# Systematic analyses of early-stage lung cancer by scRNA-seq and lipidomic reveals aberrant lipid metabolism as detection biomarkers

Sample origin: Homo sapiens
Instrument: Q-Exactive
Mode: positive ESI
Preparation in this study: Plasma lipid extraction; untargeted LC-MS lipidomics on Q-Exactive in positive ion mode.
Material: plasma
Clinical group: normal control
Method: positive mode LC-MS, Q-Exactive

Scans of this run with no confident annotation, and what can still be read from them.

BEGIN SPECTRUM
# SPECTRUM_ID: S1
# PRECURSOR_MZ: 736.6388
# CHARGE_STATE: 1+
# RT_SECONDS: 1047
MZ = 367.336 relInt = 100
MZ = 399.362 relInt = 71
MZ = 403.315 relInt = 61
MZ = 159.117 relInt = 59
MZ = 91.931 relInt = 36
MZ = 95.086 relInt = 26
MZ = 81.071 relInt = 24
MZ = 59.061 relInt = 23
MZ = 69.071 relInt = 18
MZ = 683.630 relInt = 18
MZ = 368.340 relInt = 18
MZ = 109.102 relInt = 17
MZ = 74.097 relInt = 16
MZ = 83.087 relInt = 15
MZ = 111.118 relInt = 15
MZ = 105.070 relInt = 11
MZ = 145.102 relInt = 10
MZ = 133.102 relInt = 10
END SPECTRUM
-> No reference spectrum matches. Formula: undetermined. Fragments with one fitting formula: 145.102 C11H13+, 111.118 C8H15+, 109.102 C8H13+, 105.070 C8H9+, 95.086 C7H11+, 83.087 C6H11+, 81.071 C6H9+, 74.097 C4H12N+, 69.071 C5H9+, 59.061 C2H7N2+.

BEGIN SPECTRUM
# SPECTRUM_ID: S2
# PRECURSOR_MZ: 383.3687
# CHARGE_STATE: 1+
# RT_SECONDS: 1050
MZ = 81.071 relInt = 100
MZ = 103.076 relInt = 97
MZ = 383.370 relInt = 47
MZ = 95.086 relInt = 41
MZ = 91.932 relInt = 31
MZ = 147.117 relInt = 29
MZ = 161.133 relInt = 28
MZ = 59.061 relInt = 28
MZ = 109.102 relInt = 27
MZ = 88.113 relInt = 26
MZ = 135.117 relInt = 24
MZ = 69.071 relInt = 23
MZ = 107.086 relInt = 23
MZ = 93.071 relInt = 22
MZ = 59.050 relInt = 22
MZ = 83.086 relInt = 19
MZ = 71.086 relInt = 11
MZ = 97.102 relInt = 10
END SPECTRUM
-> Ion formula C28H47+; adduct and structure open. A better scan would help confirm this. Confidence 0.97.
Peaks: 69.071 C5H9+ | 71.086 C5H11+ | 81.071 C6H9+ | 83.086 C6H11+ | 93.071 C7H9+ | 95.086 C7H11+ | 97.102 C7H13+ | 107.086 C8H11+ | 109.102 C8H13+ | 135.117 C10H15+ | 147.117 C11H15+ | 161.133 C12H17+ | 383.370 C28H47+ precursor
Chance of each structure: Campesterol, CC(C)C(C)CCC(C)C1CCC2C3CC=C4CC(O)CCC4(C)C3CCC12C as [M+H-H2O]+: 23% | 6alpha-hydroxycampestanol, CC(C)C(C)CCC(C)C1CCC2C3CC(O)C4CC(O)CCC4(C)C3CCC12C as [M+H-2H2O]+: 3% | something else: 74%

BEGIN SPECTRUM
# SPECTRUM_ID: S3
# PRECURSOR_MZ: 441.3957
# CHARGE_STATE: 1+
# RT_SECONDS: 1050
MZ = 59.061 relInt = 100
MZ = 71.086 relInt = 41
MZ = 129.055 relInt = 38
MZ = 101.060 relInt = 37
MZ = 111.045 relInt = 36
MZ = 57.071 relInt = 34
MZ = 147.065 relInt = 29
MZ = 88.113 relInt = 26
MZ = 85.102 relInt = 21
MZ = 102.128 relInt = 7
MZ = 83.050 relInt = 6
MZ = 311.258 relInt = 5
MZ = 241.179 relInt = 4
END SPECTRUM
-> C27H53O4+; most likely C27H52O4 as [M+H]+. No structure assigned. Confidence 0.90.
Peaks: 57.071 C4H9+ | 71.086 C5H11+ | 83.050 C5H7O+ | 85.102 C6H13+ | 101.060 C5H9O2+ | 111.045 C6H7O2+ | 129.055 C6H9O3+ | 147.065 C6H11O4+ | 311.258 C19H35O3+
Chance of each structure for C27H52O4 [M+H]+: CCCCCCCCCCCCCOC(=O)CCCCC(=O)OCCCCCCCC (in silico): 14% | something else: 86%

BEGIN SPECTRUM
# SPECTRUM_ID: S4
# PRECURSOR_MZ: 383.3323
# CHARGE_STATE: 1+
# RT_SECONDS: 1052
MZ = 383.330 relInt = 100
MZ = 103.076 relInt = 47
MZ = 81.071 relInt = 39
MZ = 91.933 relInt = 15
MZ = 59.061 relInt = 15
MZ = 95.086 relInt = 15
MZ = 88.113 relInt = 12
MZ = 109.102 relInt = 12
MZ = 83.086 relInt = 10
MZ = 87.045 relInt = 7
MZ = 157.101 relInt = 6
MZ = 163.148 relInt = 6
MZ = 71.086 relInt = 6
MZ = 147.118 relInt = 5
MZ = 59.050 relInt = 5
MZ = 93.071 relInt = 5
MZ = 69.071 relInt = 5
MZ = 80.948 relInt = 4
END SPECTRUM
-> Ion formula probably C27H43O+. A better scan would help confirm this. Confidence 0.86.
Peaks: 59.050 C3H7O+ | 69.071 C5H9+ | 71.086 C5H11+ | 81.071 C6H9+ | 83.086 C6H11+ | 93.071 C7H9+ | 95.086 C7H11+ | 109.102 C8H13+ | 147.118 C11H15+ | 157.101 C12H13+ | 163.148 C12H19+ | 383.330 C27H43O+ precursor

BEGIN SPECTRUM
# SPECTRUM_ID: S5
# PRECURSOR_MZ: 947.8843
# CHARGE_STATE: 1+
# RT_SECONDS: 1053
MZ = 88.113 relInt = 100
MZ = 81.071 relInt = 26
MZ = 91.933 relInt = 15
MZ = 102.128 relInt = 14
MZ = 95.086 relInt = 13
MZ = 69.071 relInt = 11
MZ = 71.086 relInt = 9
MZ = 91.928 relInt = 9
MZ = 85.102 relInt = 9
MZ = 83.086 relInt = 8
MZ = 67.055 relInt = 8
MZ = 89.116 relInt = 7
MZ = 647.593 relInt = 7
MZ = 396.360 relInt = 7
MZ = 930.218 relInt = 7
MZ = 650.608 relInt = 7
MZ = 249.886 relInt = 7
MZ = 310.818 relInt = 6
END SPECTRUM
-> Ion formula probably C59H115N2O6+. Another ion of the same compound would help confirm this. Confidence 0.81.
Peaks: 67.055 C5H7+ | 69.071 C5H9+ | 71.086 C5H11+ | 81.071 C6H9+ | 83.086 C6H11+ | 85.102 C6H13+ | 88.113 C5H14N+ | 95.086 C7H11+ | 102.128 C6H16N+ | 647.593 C37H79N2O6+ | 650.608 C41H80NO4+

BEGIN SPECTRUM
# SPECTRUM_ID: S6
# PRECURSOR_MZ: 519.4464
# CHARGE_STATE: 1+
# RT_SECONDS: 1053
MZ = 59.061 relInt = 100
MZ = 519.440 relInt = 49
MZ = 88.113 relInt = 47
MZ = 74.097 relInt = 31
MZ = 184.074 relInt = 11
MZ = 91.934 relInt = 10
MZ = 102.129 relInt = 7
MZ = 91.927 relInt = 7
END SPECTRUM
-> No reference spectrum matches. Formula: undetermined. Fragments with one fitting formula: 102.129 C6H16N+, 88.113 C5H14N+, 74.097 C4H12N+, 59.061 C2H7N2+.

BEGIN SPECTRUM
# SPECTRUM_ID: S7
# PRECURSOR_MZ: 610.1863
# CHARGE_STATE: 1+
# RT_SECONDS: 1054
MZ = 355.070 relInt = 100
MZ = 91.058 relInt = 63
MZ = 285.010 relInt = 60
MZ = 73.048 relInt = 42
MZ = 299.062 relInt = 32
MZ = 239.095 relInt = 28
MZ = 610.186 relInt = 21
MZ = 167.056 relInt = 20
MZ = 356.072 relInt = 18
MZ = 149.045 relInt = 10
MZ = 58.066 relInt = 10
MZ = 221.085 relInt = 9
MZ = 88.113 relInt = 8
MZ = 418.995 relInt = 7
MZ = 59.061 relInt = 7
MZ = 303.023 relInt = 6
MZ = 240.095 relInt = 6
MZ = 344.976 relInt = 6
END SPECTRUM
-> Reads as siloxane background ion. Confidence 0.95.

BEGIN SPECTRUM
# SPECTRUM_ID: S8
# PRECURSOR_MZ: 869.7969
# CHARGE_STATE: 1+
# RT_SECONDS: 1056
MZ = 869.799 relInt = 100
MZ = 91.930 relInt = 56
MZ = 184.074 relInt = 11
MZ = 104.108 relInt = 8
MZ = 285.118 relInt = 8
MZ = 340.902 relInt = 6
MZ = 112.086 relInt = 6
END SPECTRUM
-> Ion formula C55H106NaO5+; adduct and structure open. Another ion of the same compound would help confirm this.
